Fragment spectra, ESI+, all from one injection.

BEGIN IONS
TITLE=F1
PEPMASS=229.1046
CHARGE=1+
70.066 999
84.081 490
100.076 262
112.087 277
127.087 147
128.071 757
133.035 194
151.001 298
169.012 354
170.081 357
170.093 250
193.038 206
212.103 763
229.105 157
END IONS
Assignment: By mass alone: 170.093 C7H12N3O2+, 127.087 C6H11N2O+, 112.087 C5H10N3+, 100.076 C5H10NO+, 84.081 C5H10N+. Commonly read as 84.081 (lysine or pipecolate immonium), though other structures fit. No formula scored well. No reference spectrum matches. Retention time: 77 s.

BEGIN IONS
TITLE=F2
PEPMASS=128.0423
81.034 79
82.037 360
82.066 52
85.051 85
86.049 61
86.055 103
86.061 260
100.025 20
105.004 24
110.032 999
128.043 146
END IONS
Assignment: Composition C6H7O3+; not identified further. What was isolated is the M+1 isotope of that ion. Retention time: 37 s.

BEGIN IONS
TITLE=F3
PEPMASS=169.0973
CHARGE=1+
70.066 304 C4H8N+ (loss of C4H5NO2)
81.071 74 C6H9+ (loss of C2H4N2O2)
90.904 87
95.086 67 C7H11+ (loss of CH2N2O2)
98.060 108 C5H8NO+ (loss of C3H5NO)
109.065 68 C7H9O+ (loss of CH4N2O)
109.076 77 C6H9N2+ (loss of C2H4O2)
111.045 119 C6H7O2+ (loss of C2H6N2)
123.092 360 C7H11N2+ (loss of CH2O2)
127.073 141
145.924 68
151.073 260
151.087 999 C8H11N2O+ (loss of H2O)
169.098 865 precursor
END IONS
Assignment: Likely formula C8H12N2O2 ([M+H]+, ion C8H13N2O2+). Retention time: 111 s.

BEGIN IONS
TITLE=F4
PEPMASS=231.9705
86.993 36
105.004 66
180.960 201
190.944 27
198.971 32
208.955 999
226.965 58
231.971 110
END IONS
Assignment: Reads as inorganic or metal-containing ion. Retention time: 69 s.

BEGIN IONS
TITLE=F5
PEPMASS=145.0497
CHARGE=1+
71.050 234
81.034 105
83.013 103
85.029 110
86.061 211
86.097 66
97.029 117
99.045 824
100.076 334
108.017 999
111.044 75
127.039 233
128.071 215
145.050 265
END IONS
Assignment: Composition C6H9O4+; not identified further. Retention time: 88 s.

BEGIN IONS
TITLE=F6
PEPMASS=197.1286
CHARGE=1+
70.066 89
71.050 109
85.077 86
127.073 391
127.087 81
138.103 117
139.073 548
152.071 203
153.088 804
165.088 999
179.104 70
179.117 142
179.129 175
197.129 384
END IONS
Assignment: Ion formula probably C10H17N2O2+. Some main peaks are unassigned, so the spectrum may be mixed. Retention time: 106 s.

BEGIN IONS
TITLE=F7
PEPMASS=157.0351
79.022 999 C2H7OS+ (loss of C2H6OS)
82.066 53
97.076 23
101.071 48
111.092 311
116.005 35
123.941 22
127.073 135
139.073 68
141.952 105
END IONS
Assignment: Ion formula probably C4H13O2S2+. The call may need more than this one scan. Retention time: 81 s.

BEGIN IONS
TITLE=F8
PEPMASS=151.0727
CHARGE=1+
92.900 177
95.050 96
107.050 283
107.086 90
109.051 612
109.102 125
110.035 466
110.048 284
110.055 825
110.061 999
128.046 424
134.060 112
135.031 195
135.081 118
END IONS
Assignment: Ion formula probably C5H7N6+. A better scan would help confirm this. Some main peaks are unassigned, so the spectrum may be mixed. Retention time: 93 s.

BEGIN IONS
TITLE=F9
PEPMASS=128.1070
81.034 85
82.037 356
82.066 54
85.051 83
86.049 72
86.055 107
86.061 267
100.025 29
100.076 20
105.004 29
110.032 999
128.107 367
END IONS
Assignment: Ion formula probably C7H14NO+. Retention time: 44 s.

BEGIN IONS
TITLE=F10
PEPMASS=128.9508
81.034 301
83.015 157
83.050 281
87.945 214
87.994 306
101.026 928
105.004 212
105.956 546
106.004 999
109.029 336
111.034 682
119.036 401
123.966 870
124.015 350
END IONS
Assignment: No formula scored well. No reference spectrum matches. Retention time: 45 s.

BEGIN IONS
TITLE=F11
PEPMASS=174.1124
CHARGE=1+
79.055 44 C6H7+ (loss of C2H9NO3)
80.050 160 C5H6N+ (loss of C3H10O3)
81.071 153 C6H9+ (loss of C2H7NO3)
82.066 133 C5H8N+ (loss of C3H8O3)
84.045 21 C4H6NO+ (loss of C4H10O2)
96.081 62 C6H10N+ (loss of C2H6O3)
98.097 74 C6H12N+ (loss of C2H4O3)
115.039 29 C5H7O3+ (loss of C3H9N)
124.076 425 C7H10NO+ (loss of CH6O2)
142.087 100 C7H12NO2+ (loss of CH4O)
155.979 24
156.102 63 C8H14NO2+ (loss of H2O)
156.139 164
174.113 999 precursor
END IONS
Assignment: Likely formula C8H15NO3 ([M+H]+, ion C8H16NO3+). Retention time: 102 s.

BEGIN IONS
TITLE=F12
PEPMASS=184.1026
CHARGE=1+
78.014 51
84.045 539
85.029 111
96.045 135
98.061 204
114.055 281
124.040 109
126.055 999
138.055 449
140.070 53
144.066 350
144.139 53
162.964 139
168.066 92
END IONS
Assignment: No formula scored well. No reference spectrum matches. Retention time: 87 s.

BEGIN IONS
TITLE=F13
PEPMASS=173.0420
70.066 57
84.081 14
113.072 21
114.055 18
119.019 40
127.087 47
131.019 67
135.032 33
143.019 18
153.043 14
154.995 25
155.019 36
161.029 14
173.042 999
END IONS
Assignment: No formula scored well. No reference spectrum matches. Retention time: 72 s.

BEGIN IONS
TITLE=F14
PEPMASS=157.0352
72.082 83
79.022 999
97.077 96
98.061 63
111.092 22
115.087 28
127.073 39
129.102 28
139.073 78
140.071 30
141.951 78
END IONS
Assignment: Possibly a dimer of the ion at 79.022. No formula scored well. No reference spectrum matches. Retention time: 108 s.

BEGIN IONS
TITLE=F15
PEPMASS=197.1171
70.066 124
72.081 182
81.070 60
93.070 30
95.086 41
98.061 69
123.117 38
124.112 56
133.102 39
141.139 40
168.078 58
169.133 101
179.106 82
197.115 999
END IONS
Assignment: Precursor loses H2O to 179.106, CH2O2 + H2O to 133.102, C2H2O3 to 123.117. By mass alone: 133.102 C10H13+, 124.112 C8H14N+, 123.117 C9H15+, 95.086 C7H11+, 93.070 C7H9+, 81.070 C6H9+, 72.081 C4H10N+. No formula scored well. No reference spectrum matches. Retention time: 43 s.

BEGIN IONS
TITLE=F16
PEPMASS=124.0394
78.035 7 C5H4N+ (loss of CH2O2)
79.042 6
79.055 12
80.050 68 C5H6N+ (loss of CO2)
80.058 9
81.015 6
81.034 17 C5H5O+ (loss of HNCO)
81.071 7
82.066 10
96.045 126 C5H6NO+ (loss of CO)
96.081 25
105.956 12
112.040 24
124.040 999 precursor
END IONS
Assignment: Likely formula C6H5NO2 ([M+H]+, ion C6H6NO2+). Class: Pyridines and derivatives. Retention time: 43 s.
Chance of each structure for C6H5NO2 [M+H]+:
- nicotinic acid, O=C(O)c1cccnc1 20%
- Isonicotinic acid, O=C(O)c1ccncc1 5%
- 1,4-dihydrofuro[3,4-b]pyrrol-6-one, O=C1OCc2cc[nH]c21 5%
- not listed 70%

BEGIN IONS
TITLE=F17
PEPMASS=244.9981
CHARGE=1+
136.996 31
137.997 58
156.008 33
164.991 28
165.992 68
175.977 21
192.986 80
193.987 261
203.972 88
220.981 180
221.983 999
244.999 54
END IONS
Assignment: Reads as inorganic or metal-containing ion. Retention time: 52 s.

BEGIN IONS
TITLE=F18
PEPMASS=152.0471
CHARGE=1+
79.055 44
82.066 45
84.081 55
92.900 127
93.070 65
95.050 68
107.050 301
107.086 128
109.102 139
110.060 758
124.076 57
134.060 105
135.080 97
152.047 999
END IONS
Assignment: By mass alone: 107.050 C7H7O+, 95.050 C6H7O+, 84.081 C5H10N+, 79.055 C6H7+. No formula scored well. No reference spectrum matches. Retention time: 43 s.

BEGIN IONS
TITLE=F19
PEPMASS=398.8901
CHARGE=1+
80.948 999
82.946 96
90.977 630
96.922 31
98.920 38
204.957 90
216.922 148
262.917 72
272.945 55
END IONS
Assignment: Reads as inorganic or metal-containing ion. Retention time: 67 s.

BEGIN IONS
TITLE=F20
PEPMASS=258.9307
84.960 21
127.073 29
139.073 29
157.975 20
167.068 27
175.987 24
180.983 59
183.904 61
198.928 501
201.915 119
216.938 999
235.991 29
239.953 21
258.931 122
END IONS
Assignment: Reads as inorganic or metal-containing ion. Retention time: 103 s.

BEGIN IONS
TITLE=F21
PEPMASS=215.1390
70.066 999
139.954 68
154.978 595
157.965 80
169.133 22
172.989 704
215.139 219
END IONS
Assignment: Likely formula C10H18N2O3 ([M+H]+, ion C10H19N2O3+). Some main peaks are unassigned, so the spectrum may be mixed. Retention time: 117 s.

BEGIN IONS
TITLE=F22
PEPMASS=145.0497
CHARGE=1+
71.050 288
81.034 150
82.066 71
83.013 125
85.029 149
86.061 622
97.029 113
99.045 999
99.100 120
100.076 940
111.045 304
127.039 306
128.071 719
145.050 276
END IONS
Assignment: Composition C6H9O4+; not identified further. Retention time: 112 s.

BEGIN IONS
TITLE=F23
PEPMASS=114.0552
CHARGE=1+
72.045 999 C3H6NO+ (loss of C2H2O)
72.082 26
86.061 248 C4H8NO+ (loss of CO)
91.058 63
114.055 314 precursor
END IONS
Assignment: Likely formula C5H7NO2 ([M+H]+, ion C5H8NO2+). Retention time: 120 s.

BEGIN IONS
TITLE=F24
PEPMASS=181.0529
71.050 143 C4H7O+
79.055 33 C6H7+
81.034 464 C5H5O+
82.042 128
83.050 34 C5H7O+ (loss of CH6O3S)
84.960 74
99.045 381 C5H7O2+ (loss of CH6O2S)
100.052 362
107.016 56 C3H7O2S+ (loss of C3H6O2)
117.055 57 C5H9O3+ (loss of CH4OS)
139.098 182
153.088 182
163.087 31
181.053 999 precursor
END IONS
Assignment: Ion formula probably C6H13O4S+. The call may need more than this one scan. Retention time: 117 s.
Chance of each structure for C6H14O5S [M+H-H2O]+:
- C[S+]([O-])CC(O)C(O)C(O)CO (in silico) 12%
- not listed 88%

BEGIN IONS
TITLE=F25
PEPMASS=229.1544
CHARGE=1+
70.066 165 C4H8N+
86.097 9
100.076 14 C5H10NO+
114.055 21 C5H8NO2+
114.092 10
116.071 6
124.076 29 C7H10NO+
126.092 6
128.071 6
142.086 250 C7H12NO2+ (loss of C4H9NO)
170.081 10
187.189 7
229.155 999 precursor
END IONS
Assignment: [M]+ of C11H21N2O3; best candidate, uncertain: Tmap, CC(C(=O)N1CCCC1C(=O)[O-])[N+](C)(C)C. Class: Carboxylic acids and derivatives. Retention time: 102 s.
Chance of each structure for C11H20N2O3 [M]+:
- Tmap, CC(C(=O)N1CCCC1C(=O)[O-])[N+](C)(C)C 69%
- not listed 31%

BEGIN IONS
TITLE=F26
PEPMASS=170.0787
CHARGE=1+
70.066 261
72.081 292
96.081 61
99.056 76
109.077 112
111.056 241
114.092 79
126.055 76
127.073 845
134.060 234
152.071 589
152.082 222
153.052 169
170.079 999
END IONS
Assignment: Composition C4H8N7O+; not identified further. A better scan would help confirm this. Retention time: 106 s.

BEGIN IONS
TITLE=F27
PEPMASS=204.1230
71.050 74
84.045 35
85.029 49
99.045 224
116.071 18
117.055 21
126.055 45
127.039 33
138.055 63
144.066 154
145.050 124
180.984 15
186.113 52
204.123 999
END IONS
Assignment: Precursor loses H2O to 186.113, C3H9N to 145.050. By mass alone: 145.050 C6H9O4+, 144.066 C6H10NO3+, 117.055 C5H9O3+, 116.071 C5H10NO2+, 99.045 C5H7O2+, 85.029 C4H5O2+, 84.045 C4H6NO+. Commonly read as 84.045 (glutamate or glutamine fragment), though other structures fit. No formula scored well. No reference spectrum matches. Retention time: 90 s.

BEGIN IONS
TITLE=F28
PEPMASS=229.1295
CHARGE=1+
70.066 443 C4H8N+
82.066 48 C5H8N+
84.081 252 C5H10N+
100.076 122 C5H10NO+
112.087 124 C5H10N3+
127.087 64 C6H11N2O+
128.071 355 C6H10NO2+
142.086 94 C7H12NO2+ (loss of C2H5N3O)
158.092 66 C6H12N3O2+ (loss of C3H5NO)
170.081 176 C8H12NO3+ (loss of CH5N3)
170.093 129 C7H12N3O2+ (loss of C2H5NO)
184.108 55 C8H14N3O2+ (loss of CH3NO)
212.103 357 C9H14N3O3+ (loss of NH3)
229.130 999 precursor
END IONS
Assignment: Likely formula C9H16N4O3 ([M+H]+, ion C9H17N4O3+). Class: Carboxylic acids and derivatives. Retention time: 108 s.

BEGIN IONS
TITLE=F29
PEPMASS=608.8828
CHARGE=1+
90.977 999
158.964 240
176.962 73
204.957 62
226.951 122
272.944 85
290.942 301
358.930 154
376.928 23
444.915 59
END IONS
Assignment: Reads as inorganic or metal-containing ion. Retention time: 62 s.

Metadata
Listed for the study as a whole: Fungi, Bacteria, Eukaryota
Preparation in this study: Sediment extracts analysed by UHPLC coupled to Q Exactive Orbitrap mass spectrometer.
Material: ocean sediment
Method: UHPLC Q Exactive Orbitrap
Data set: Ocean Sediments
Keywords: Ocean sediments, marine metabolites
